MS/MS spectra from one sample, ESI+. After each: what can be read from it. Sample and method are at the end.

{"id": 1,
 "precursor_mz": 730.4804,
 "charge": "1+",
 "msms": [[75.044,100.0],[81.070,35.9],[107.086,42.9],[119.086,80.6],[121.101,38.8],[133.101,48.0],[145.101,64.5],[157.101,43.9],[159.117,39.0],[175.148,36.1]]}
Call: Ion formula probably C46H65O7+. The selected precursor is its M+1 isotope peak. Confidence 0.54. RT 466 s.

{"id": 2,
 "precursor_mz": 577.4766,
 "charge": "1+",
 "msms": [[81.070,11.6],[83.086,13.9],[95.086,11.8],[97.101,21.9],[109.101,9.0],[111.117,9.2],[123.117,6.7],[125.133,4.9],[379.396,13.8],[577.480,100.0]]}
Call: By mass alone: 125.133 C9H17+, 123.117 C9H15+, 111.117 C8H15+, 109.101 C8H13+, 97.101 C7H13+, 95.086 C7H11+, 83.086 C6H11+, 81.070 C6H9+. RT 448 s.

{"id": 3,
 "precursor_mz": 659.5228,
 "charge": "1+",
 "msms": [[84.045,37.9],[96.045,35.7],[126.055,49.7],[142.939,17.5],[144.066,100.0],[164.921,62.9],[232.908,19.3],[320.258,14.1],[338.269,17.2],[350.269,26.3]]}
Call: Ion C36H71N2O8+, likely [M+H]+ of C36H70N2O8; structure open. Confidence 0.85. RT 468 s.
Peaks:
84.045 C4H6NO+
96.045 C5H6NO+
126.055 C6H8NO2+
144.066 C6H10NO3+
320.258 C20H34NO2+
338.269 C20H36NO3+
350.269 C21H36NO3+

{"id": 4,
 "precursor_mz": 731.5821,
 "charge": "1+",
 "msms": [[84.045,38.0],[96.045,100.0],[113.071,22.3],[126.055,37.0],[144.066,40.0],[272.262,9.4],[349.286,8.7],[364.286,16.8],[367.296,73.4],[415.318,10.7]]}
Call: Ion formula probably C40H79N2O9+. This ion alone may not settle the call. Confidence 0.79. RT 509 s.
Peaks:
84.045 C4H6NO+
96.045 C5H6NO+
113.071 C5H9N2O+
126.055 C6H8NO2+
144.066 C6H10NO3+
349.286 C21H37N2O2+
364.286 C22H38NO3+
367.296 C21H39N2O3+
415.318 C22H43N2O5+

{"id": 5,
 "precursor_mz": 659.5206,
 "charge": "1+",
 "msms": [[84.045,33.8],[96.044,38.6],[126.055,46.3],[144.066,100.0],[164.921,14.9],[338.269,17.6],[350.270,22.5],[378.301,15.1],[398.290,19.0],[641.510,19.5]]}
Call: Ion C36H71N2O8+, likely [M+H]+ of C36H70N2O8; structure open. Confidence 0.83. RT 474 s.
Peaks:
84.045 C4H6NO+
96.044 C5H6NO+
126.055 C6H8NO2+
144.066 C6H10NO3+
338.269 C20H36NO3+
350.270 C21H36NO3+
398.290 C22H40NO5+
641.510 C36H69N2O7+ (H2O lost)

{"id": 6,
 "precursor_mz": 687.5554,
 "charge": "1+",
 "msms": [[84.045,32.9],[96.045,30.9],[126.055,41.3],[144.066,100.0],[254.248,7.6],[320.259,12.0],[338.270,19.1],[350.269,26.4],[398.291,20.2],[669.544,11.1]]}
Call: Ion C38H75N2O8+, likely [M+H]+ of C38H74N2O8; structure open. Confidence 0.82. RT 514 s.
Peaks:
84.045 C4H6NO+
96.045 C5H6NO+
126.055 C6H8NO2+
144.066 C6H10NO3+
254.248 C16H32NO+
320.259 C20H34NO2+
338.270 C20H36NO3+
350.269 C21H36NO3+
398.291 C22H40NO5+
669.544 C38H73N2O7+ (H2O lost)
Possible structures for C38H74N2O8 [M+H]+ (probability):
6% CC(C)CCCCCCCCCCC(O)CC(=O)NC1C(O)OC(CO)C(O)C1NC(=O)CC(O)CCCCCCCCCCC(C)C (in silico)
5% CCCCCCCCCCCCCC(O)CC(=O)NC1C(O)OC(CO)C(O)C1NC(=O)CC(O)CCCCCCCCCCCCC (in silico)
89% something else

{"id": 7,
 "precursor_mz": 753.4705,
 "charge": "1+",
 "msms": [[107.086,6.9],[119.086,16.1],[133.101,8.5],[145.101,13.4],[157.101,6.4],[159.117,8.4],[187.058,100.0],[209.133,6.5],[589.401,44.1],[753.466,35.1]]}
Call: Ion C46H66NaO7+, likely [M+Na]+ of C46H66O7; structure open. Confidence 0.71. RT 468 s.
Peaks:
107.086 C8H11+
119.086 C9H11+
133.101 C10H13+
145.101 C11H13+
157.101 C12H13+
159.117 C12H15+
187.058 C6H12NaO5+
209.133 C16H17+
589.401 C40H54NaO2+
753.466 C46H66NaO7+ (precursor)
Possible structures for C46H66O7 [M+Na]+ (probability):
13% Myxoxanthophyll, CC(C=CC=C(C)C=CC=C(C)C=CC(OC1OC(C)C(O)C(O)C1O)C(C)(C)O)=CC=CC=C(C)C=CC=C(C)C=CC1=C(C)CC(O)CC1(C)C
87% something else

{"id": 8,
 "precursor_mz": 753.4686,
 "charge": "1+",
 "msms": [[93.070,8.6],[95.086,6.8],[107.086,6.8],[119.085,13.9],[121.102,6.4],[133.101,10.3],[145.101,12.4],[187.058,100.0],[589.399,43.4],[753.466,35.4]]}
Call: Ion C46H66NaO7+, likely [M+Na]+ of C46H66O7; structure open. Confidence 0.72. RT 456 s.
Peaks:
93.070 C7H9+
95.086 C7H11+
107.086 C8H11+
119.085 C9H11+
133.101 C10H13+
145.101 C11H13+
187.058 C6H12NaO5+
589.399 C40H54NaO2+
753.466 C46H66NaO7+ (precursor)
Possible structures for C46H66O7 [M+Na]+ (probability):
13% Myxoxanthophyll, CC(C=CC=C(C)C=CC=C(C)C=CC(OC1OC(C)C(O)C(O)C1O)C(C)(C)O)=CC=CC=C(C)C=CC=C(C)C=CC1=C(C)CC(O)CC1(C)C
87% something else

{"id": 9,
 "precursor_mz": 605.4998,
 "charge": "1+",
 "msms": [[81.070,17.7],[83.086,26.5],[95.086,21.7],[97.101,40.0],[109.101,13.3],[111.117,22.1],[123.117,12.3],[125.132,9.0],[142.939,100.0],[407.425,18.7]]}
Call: Ion C34H69O8+, likely [M+H]+ of C34H68O8; structure open. Confidence 0.86. RT 459 s.
Peaks:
81.070 C6H9+
83.086 C6H11+
95.086 C7H11+
97.101 C7H13+
109.101 C8H13+
111.117 C8H15+
123.117 C9H15+
125.132 C9H17+
407.425 C28H55O+
Possible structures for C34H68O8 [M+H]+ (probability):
44% CC(O)CCCCCCCCCCCCCCCCCCCCCCCC(O)CCOC1OC(CO)C(O)C(O)C1O
56% something else

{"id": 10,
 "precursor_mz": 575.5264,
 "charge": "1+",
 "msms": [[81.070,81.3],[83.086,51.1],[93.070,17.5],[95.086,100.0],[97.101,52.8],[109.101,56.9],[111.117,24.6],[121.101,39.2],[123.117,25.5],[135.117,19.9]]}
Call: Ranked ion formulas (unconfirmed): C34H71O6+, score 0.32. By mass alone: 135.117 C10H15+, 123.117 C9H15+, 111.117 C8H15+, 109.101 C8H13+, 97.101 C7H13+, 95.086 C7H11+, 93.070 C7H9+, 83.086 C6H11+, 81.070 C6H9+. RT 482 s.

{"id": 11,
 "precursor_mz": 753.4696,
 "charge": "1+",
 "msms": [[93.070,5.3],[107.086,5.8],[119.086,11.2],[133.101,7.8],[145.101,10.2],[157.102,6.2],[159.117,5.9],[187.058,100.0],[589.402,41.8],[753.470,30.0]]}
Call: Ion C46H66NaO7+, likely [M+Na]+ of C46H66O7; structure open. Confidence 0.72. RT 474 s.
Peaks:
93.070 C7H9+
107.086 C8H11+
119.086 C9H11+
133.101 C10H13+
145.101 C11H13+
157.102 C12H13+
159.117 C12H15+
187.058 C6H12NaO5+
589.402 C40H54NaO2+
753.470 C46H66NaO7+ (precursor)
Possible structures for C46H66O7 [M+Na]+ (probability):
14% Myxoxanthophyll, CC(C=CC=C(C)C=CC=C(C)C=CC(OC1OC(C)C(O)C(O)C1O)C(C)(C)O)=CC=CC=C(C)C=CC=C(C)C=CC1=C(C)CC(O)CC1(C)C
86% something else

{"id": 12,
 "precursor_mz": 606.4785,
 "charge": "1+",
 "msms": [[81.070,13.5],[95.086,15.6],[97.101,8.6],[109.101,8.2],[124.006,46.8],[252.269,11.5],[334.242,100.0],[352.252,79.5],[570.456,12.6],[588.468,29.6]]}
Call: Ion C33H68NO6S+, likely [M+H]+ of C33H67NO6S; structure open. Confidence 0.85. RT 519 s.
Peaks:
81.070 C6H9+
95.086 C7H11+
97.101 C7H13+
109.101 C8H13+
124.006 C2H6NO3S+
252.269 C17H34N+
334.242 C17H36NO3S+
352.252 C17H38NO4S+
570.456 C33H64NO4S+ (2 H2O lost)
588.468 C33H66NO5S+ (H2O lost)
Possible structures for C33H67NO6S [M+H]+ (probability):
7% CC(C)CCCCCCCCCCCC(O)C(=O)NC(CS(=O)(=O)O)C(O)CCCCCCCCCCCC(C)C (in silico)
4% CCCCCCCCCCCCCCC(O)C(=O)NC(CS(=O)(=O)O)C(O)CCCCCCCCCCCCCC
89% something else

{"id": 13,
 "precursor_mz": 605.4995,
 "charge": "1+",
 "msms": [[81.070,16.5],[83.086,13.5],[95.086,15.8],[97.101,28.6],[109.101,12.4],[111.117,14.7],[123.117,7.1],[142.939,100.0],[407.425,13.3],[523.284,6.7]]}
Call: Ion C34H69O8+, likely [M+H]+ of C34H68O8; structure open. Confidence 0.86. RT 467 s.
Peaks:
81.070 C6H9+
83.086 C6H11+
95.086 C7H11+
97.101 C7H13+
109.101 C8H13+
111.117 C8H15+
123.117 C9H15+
407.425 C28H55O+
Possible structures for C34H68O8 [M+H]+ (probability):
44% CC(O)CCCCCCCCCCCCCCCCCCCCCCCC(O)CCOC1OC(CO)C(O)C(O)C1O
56% something else

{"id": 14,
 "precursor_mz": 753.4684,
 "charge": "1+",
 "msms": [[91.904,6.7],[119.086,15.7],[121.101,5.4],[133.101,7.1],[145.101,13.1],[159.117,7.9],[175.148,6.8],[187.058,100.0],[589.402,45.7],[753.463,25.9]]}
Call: Ion C46H66NaO7+, likely [M+Na]+ of C46H66O7; structure open. Likely class: Prenol lipids. Confidence 0.72. RT 467 s.
Peaks:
119.086 C9H11+
133.101 C10H13+
145.101 C11H13+
159.117 C12H15+
175.148 C13H19+
187.058 C6H12NaO5+
589.402 C40H54NaO2+
753.463 C46H66NaO7+ (precursor)
Possible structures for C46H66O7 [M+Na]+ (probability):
13% Myxoxanthophyll, CC(C=CC=C(C)C=CC=C(C)C=CC(OC1OC(C)C(O)C(O)C1O)C(C)(C)O)=CC=CC=C(C)C=CC=C(C)C=CC1=C(C)CC(O)CC1(C)C
87% something else

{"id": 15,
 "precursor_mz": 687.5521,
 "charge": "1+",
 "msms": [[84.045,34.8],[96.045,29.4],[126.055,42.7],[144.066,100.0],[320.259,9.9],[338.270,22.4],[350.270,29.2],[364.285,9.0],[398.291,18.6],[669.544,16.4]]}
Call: Ion C38H75N2O8+, likely [M+H]+ of C38H74N2O8; structure open. Confidence 0.82. RT 516 s.
Peaks:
84.045 C4H6NO+
96.045 C5H6NO+
126.055 C6H8NO2+
144.066 C6H10NO3+
320.259 C20H34NO2+
338.270 C20H36NO3+
350.270 C21H36NO3+
364.285 C22H38NO3+
398.291 C22H40NO5+
669.544 C38H73N2O7+ (H2O lost)
Possible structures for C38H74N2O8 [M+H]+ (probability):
6% CC(C)CCCCCCCCCCC(O)CC(=O)NC1C(O)OC(CO)C(O)C1NC(=O)CC(O)CCCCCCCCCCC(C)C (in silico)
5% CCCCCCCCCCCCCC(O)CC(=O)NC1C(O)OC(CO)C(O)C1NC(=O)CC(O)CCCCCCCCCCCCC (in silico)
89% something else

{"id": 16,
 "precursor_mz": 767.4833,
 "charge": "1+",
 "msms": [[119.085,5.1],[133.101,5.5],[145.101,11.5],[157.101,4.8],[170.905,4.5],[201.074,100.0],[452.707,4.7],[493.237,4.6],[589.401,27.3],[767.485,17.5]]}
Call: Ion C47H68NaO7+, likely [M+Na]+ of C47H68O7; structure open. A better scan would help confirm this. Confidence 0.82. RT 454 s.
Peaks:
119.085 C9H11+
133.101 C10H13+
145.101 C11H13+
157.101 C12H13+
201.074 C7H14NaO5+
493.237 C31H34NaO4+
589.401 C40H54NaO2+
767.485 C47H68NaO7+ (precursor)

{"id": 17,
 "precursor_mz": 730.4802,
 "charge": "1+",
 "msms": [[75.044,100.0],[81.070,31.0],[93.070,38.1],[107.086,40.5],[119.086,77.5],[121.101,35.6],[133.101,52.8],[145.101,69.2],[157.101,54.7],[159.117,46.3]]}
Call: Ranked ion formulas (unconfirmed): C42H69NO7P+, score 0.26. By mass alone: 159.117 C12H15+, 157.101 C12H13+, 145.101 C11H13+, 133.101 C10H13+, 119.086 C9H11+, 107.086 C8H11+, 93.070 C7H9+, 81.070 C6H9+, 75.044 C3H7O2+. RT 471 s.

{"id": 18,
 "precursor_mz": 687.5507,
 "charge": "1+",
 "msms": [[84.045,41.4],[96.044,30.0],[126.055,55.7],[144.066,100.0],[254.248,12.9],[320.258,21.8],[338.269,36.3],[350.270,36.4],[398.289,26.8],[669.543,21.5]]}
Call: Ion C38H75N2O8+, likely [M+H]+ of C38H74N2O8; structure open. Confidence 0.82. RT 500 s.
Peaks:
84.045 C4H6NO+
96.044 C5H6NO+
126.055 C6H8NO2+
144.066 C6H10NO3+
254.248 C16H32NO+
320.258 C20H34NO2+
338.269 C20H36NO3+
350.270 C21H36NO3+
398.289 C22H40NO5+
669.543 C38H73N2O7+ (H2O lost)
Possible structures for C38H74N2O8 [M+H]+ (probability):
6% CC(C)CCCCCCCCCCC(O)CC(=O)NC1C(O)OC(CO)C(O)C1NC(=O)CC(O)CCCCCCCCCCC(C)C (in silico)
5% CCCCCCCCCCCCCC(O)CC(=O)NC1C(O)OC(CO)C(O)C1NC(=O)CC(O)CCCCCCCCCCCCC (in silico)
89% something else

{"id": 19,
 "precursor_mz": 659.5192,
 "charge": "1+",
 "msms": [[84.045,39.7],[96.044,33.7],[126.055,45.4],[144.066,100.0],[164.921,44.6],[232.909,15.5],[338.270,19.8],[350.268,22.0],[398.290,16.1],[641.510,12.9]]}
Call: Ion C36H71N2O8+, likely [M+H]+ of C36H70N2O8; structure open. Confidence 0.85. RT 466 s.
Peaks:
84.045 C4H6NO+
96.044 C5H6NO+
126.055 C6H8NO2+
144.066 C6H10NO3+
338.270 C20H36NO3+
350.268 C21H36NO3+
398.290 C22H40NO5+
641.510 C36H69N2O7+ (H2O lost)

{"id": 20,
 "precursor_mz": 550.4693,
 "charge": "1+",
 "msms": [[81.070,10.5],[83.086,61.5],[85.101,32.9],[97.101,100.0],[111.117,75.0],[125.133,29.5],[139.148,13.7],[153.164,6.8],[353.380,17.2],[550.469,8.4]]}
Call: Ion C30H64NO7+, likely [M+NH4]+ of C30H60O7; structure open. Confidence 0.84. RT 504 s.
Peaks:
81.070 C6H9+
83.086 C6H11+
85.101 C6H13+
97.101 C7H13+
111.117 C8H15+
125.133 C9H17+
139.148 C10H19+
153.164 C11H21+
353.380 C24H49O+
550.469 C30H64NO7+ (precursor)

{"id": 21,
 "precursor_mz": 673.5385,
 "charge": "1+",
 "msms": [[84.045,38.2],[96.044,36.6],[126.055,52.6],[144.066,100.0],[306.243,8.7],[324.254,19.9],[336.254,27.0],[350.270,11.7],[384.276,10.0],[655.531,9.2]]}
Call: By mass alone: 144.066 C6H10NO3+, 126.055 C6H8NO2+, 96.044 C5H6NO+, 84.045 C4H6NO+. Possible markers: 84.045 (glutamate or glutamine fragment). RT 471 s.

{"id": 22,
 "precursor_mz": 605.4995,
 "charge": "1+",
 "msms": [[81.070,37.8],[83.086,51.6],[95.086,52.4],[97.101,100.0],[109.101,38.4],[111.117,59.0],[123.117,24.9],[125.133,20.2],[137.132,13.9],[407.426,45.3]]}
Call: [M+H]+ of C34H68O8; a weak lead is CC(O)CCCCCCCCCCCCCCCCCCCCCCCC(O)CCOC1OC(CO)C(O)C(O)C1O or something close to it. Confidence 0.55. RT 448 s.
Peaks:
81.070 C6H9+
83.086 C6H11+
95.086 C7H11+
97.101 C7H13+
109.101 C8H13+
111.117 C8H15+
123.117 C9H15+
125.133 C9H17+
137.132 C10H17+
407.426 C28H55O+
Possible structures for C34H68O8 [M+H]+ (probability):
55% CC(O)CCCCCCCCCCCCCCCCCCCCCCCC(O)CCOC1OC(CO)C(O)C(O)C1O
3% CC(CCCCCCCCCCCCCCCCCCCCCCCC(O)CCO)OC1OC(CO)C(O)C(O)C1O (in silico)
42% something else

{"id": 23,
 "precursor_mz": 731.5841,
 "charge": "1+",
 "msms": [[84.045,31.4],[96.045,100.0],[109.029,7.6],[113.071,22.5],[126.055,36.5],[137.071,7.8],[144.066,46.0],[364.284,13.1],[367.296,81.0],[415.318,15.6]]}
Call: Ion formula probably C43H80NaO7+. This ion alone may not settle the call. Much of the strong signal is not assigned to this ion. RT 508 s.

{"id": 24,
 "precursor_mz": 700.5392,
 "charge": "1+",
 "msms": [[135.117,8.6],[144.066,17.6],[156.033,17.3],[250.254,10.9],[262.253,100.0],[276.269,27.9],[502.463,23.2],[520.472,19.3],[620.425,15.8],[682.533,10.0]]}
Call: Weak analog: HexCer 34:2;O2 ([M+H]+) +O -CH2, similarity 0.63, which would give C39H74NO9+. By mass alone: 144.066 C6H10NO3+, 135.117 C10H15+. RT 521 s.

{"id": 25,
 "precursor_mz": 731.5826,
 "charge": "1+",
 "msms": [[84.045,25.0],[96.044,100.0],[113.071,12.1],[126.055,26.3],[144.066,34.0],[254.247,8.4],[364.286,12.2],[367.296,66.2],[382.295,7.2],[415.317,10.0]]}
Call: Ion formula probably C43H80NaO7+. This ion alone may not settle the call. Much of the strong signal is not assigned to this ion. RT 493 s.

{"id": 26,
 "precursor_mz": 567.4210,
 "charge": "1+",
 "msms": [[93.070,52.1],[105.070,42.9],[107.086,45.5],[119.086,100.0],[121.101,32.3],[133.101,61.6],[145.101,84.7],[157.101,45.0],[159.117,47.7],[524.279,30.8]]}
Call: Ion C40H55O2+, likely [M+H]+ of C40H54O2; structure open. Confidence 0.84. RT 469 s.
Peaks:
93.070 C7H9+
105.070 C8H9+
107.086 C8H11+
119.086 C9H11+
133.101 C10H13+
145.101 C11H13+
157.101 C12H13+
159.117 C12H15+

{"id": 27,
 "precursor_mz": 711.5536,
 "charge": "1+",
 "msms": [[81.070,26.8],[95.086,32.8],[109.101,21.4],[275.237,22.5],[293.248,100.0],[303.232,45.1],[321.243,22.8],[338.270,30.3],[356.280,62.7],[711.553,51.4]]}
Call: The ion at 356.280 would be the monomer if this is a proton-bound dimer. Ranked ion formulas (unconfirmed): C40H75N2O8+, score 0.34. By mass alone: 109.101 C8H13+, 95.086 C7H11+, 81.070 C6H9+. RT 467 s.

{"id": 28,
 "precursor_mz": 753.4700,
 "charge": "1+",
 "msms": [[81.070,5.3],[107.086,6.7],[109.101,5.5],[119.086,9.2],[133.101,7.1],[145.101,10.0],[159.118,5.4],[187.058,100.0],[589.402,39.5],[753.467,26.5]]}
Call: Ion C46H66NaO7+, likely [M+Na]+ of C46H66O7; structure open. Confidence 0.71. RT 451 s.
Peaks:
81.070 C6H9+
107.086 C8H11+
109.101 C8H13+
119.086 C9H11+
133.101 C10H13+
145.101 C11H13+
159.118 C12H15+
187.058 C6H12NaO5+
589.402 C40H54NaO2+
753.467 C46H66NaO7+ (precursor)
Possible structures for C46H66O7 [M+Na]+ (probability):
13% Myxoxanthophyll, CC(C=CC=C(C)C=CC=C(C)C=CC(OC1OC(C)C(O)C(O)C1O)C(C)(C)O)=CC=CC=C(C)C=CC=C(C)C=CC1=C(C)CC(O)CC1(C)C
87% something else

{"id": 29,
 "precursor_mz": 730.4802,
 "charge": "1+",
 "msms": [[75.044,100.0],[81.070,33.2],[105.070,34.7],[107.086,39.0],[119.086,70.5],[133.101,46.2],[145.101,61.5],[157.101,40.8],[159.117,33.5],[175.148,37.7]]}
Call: Ranked ion formulas (unconfirmed): C42H69NO7P+, score 0.27. By mass alone: 159.117 C12H15+, 157.101 C12H13+, 145.101 C11H13+, 133.101 C10H13+, 119.086 C9H11+, 107.086 C8H11+, 105.070 C8H9+, 81.070 C6H9+, 75.044 C3H7O2+. RT 449 s.

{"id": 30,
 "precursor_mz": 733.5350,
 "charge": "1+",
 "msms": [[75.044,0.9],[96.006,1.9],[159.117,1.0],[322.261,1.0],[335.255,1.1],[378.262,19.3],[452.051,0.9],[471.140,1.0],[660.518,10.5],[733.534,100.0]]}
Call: Ranked ion formulas (unconfirmed): C40H74N2NaO8+, score 0.32. RT 470 s.

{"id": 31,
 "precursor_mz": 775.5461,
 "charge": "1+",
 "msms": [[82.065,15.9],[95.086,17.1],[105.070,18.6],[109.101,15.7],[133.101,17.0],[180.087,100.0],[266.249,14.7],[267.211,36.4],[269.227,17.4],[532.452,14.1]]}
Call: By mass alone: 133.101 C10H13+, 109.101 C8H13+, 105.070 C8H9+, 95.086 C7H11+, 82.065 C5H8N+. RT 516 s.

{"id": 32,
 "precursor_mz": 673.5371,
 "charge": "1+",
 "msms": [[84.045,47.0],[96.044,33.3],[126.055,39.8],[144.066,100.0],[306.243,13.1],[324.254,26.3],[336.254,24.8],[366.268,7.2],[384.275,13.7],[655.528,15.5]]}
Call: Ion formula probably C37H73N2O8+. This ion alone may not settle the call. Confidence 0.59. RT 460 s.
Peaks:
84.045 C4H6NO+
96.044 C5H6NO+
126.055 C6H8NO2+
144.066 C6H10NO3+
306.243 C19H32NO2+
324.254 C19H34NO3+
336.254 C20H34NO3+
384.275 C21H38NO5+
655.528 C37H71N2O7+ (H2O lost)

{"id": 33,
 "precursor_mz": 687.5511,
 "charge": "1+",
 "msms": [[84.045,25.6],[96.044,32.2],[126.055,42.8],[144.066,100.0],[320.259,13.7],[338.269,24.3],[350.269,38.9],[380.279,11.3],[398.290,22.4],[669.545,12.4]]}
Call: Ion C38H75N2O8+, likely [M+H]+ of C38H74N2O8; structure open. Confidence 0.82. RT 490 s.
Peaks:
84.045 C4H6NO+
96.044 C5H6NO+
126.055 C6H8NO2+
144.066 C6H10NO3+
320.259 C20H34NO2+
338.269 C20H36NO3+
350.269 C21H36NO3+
398.290 C22H40NO5+
669.545 C38H73N2O7+ (H2O lost)
Possible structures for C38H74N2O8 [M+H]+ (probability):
6% CC(C)CCCCCCCCCCC(O)CC(=O)NC1C(O)OC(CO)C(O)C1NC(=O)CC(O)CCCCCCCCCCC(C)C (in silico)
5% CCCCCCCCCCCCCC(O)CC(=O)NC1C(O)OC(CO)C(O)C1NC(=O)CC(O)CCCCCCCCCCCCC (in silico)
89% something else

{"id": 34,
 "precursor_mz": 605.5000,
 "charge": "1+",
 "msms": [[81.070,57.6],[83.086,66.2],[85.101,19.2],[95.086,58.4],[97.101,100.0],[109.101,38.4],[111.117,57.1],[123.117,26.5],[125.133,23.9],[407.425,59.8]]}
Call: [M+H]+ of C34H68O8; a weak lead is CC(O)CCCCCCCCCCCCCCCCCCCCCCCC(O)CCOC1OC(CO)C(O)C(O)C1O or something close to it. Confidence 0.55. RT 453 s.
Peaks:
81.070 C6H9+
83.086 C6H11+
85.101 C6H13+
95.086 C7H11+
97.101 C7H13+
109.101 C8H13+
111.117 C8H15+
123.117 C9H15+
125.133 C9H17+
407.425 C28H55O+
Possible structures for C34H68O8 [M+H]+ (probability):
55% CC(O)CCCCCCCCCCCCCCCCCCCCCCCC(O)CCOC1OC(CO)C(O)C(O)C1O
3% CC(CCCCCCCCCCCCCCCCCCCCCCCC(O)CCO)OC1OC(CO)C(O)C(O)C1O (in silico)
42% something else

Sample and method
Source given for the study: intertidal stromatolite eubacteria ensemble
MS platform: Q Exactive
Preparation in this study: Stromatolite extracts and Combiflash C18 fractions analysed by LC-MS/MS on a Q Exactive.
Sample: setting: intertidal pool
Study: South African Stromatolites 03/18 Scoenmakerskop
